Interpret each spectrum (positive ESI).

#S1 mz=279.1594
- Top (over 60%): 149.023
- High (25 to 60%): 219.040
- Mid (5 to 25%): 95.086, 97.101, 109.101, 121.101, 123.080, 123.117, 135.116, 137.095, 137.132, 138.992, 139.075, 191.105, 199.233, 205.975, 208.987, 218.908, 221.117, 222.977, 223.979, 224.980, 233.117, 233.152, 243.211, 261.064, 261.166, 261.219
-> Ion C16H23O4+, likely [M+H]+ of C16H22O4; structure open. Class: Benzene and substituted derivatives. Estimated probability 0.89. Retention time: 80.8 min.
Possible structures for C16H22O4 [M+H]+ (probability): Dibutyl phthalate, CCCCOC(=O)c1ccccc1C(=O)OCCCC: 7%; Octyl hydrogen phthalate, CCCCCCCCOC(=O)c1ccccc1C(=O)O: 3%; other: 90%
Annotated peaks: m/z 95.086 C7H11+; m/z 97.101 C7H13+; m/z 109.101 C8H13+; m/z 121.101 C9H13+; m/z 123.080 C8H11O+; m/z 123.117 C9H15+; m/z 135.116 C10H15+; m/z 137.132 C10H17+; m/z 139.075 C8H11O2+; m/z 149.023 C8H5O3+; m/z 221.117 C13H17O3+; m/z 233.117 C14H17O3+; m/z 233.152 C15H21O2+

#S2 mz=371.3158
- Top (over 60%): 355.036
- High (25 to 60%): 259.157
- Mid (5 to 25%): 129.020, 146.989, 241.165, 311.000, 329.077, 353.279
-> Composition C22H43O4+; not identified further. This scan alone may not settle the call. Some main peaks are unassigned, so the spectrum may be mixed. Retention time: 80.6 min.

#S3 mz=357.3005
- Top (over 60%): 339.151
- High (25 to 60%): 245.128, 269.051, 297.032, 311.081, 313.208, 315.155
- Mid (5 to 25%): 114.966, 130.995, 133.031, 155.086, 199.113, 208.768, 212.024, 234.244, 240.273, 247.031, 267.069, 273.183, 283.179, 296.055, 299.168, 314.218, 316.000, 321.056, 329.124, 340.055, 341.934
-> Ion formula probably C21H41O4+. This scan alone may not settle the call. Some main peaks are unassigned, so the spectrum may be mixed. Retention time: 80.8 min.

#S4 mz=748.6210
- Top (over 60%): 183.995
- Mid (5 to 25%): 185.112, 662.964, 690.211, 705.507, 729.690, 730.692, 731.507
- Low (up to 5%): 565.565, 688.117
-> Ion formula probably C42H87NO7P+. Retention time: 80.7 min.

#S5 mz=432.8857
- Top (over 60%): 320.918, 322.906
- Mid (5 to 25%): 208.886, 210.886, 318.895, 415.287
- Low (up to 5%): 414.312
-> Likely inorganic or metal-containing ion. This scan alone may not settle the call. Estimated probability 0.78. Retention time: 81.0 min.

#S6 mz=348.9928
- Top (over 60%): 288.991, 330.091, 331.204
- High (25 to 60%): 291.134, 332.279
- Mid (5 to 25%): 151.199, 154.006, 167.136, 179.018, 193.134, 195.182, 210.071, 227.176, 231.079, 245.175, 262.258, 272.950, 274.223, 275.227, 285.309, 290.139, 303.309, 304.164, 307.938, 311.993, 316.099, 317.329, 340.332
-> Likely inorganic or metal-containing ion. This scan alone may not settle the call. Estimated probability 0.78. Retention time: 81.4 min.

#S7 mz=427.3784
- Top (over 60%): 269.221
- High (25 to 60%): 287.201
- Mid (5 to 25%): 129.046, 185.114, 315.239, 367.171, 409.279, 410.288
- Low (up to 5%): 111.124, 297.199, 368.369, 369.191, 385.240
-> Composition C26H51O4+; not identified further. This scan alone may not settle the call. Some main peaks are unassigned, so the spectrum may be mixed. Retention time: 80.5 min.

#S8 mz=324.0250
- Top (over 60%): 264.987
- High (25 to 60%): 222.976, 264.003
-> Losses from the precursor: C2H4O2 to 264.003. Formula candidates: C8H16KNO8P+ 0.18. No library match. Retention time: 81.4 min.

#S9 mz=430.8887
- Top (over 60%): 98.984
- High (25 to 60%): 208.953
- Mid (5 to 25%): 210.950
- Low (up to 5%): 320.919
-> Likely inorganic or metal-containing ion. Estimated probability 0.80. Retention time: 81.0 min.

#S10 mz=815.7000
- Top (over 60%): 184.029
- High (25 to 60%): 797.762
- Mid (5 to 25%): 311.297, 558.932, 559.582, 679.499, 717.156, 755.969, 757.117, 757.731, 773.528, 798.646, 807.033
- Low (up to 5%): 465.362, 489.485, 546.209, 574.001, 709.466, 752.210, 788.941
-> Ion formula probably C47H96N2O6P+. Retention time: 80.8 min.

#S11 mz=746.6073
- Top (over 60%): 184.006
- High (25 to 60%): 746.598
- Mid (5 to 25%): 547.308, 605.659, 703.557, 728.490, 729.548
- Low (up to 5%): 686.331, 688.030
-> Ion formula probably C42H85NO7P+. This scan alone may not settle the call. Retention time: 81.2 min.

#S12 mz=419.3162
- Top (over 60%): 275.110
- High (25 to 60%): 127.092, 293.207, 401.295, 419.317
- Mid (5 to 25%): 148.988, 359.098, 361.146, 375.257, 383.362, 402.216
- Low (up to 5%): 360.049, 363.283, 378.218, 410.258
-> Ion formula probably C26H43O4+. This scan alone may not settle the call. Some main peaks are unassigned, so the spectrum may be mixed. Retention time: 81.5 min.

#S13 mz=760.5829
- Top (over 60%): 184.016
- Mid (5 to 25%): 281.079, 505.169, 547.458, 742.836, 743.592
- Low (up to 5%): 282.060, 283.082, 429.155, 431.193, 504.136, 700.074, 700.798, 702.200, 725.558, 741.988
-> A weak lead: PC 34:1, C42H82NO8P, [M+H]+. Estimated probability 0.56. Retention time: 81.0 min.
Annotated peaks: m/z 184.016 C7H7NO3P+; m/z 281.079 C10H18O7P+

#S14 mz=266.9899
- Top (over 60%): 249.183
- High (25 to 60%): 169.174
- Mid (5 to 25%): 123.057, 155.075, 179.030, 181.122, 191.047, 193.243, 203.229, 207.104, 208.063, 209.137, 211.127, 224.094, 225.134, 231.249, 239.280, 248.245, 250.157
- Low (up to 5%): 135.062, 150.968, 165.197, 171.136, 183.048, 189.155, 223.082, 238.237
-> Likely inorganic or metal-containing ion. This scan alone may not settle the call. Estimated probability 0.78. Retention time: 80.9 min.

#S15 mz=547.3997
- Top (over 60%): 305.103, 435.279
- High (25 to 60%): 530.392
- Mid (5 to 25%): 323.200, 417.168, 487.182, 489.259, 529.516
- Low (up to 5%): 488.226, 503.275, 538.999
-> Composition C33H55O6+; not identified further. This scan alone may not settle the call. Some main peaks are unassigned, so the spectrum may be mixed. Retention time: 81.2 min.

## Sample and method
Organism or sample type: Homo sapiens
Mass spectrometer: LTQ Orbitrap Velos
Strain: Calu-3
Extract: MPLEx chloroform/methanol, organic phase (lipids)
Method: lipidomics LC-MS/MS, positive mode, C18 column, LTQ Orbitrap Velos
Treatment: mock infection
Time: 7 h
Material: cultured lung cells, lipid extract
Study: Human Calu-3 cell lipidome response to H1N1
Keywords: omics, lipidomics, H7N9
MassIVE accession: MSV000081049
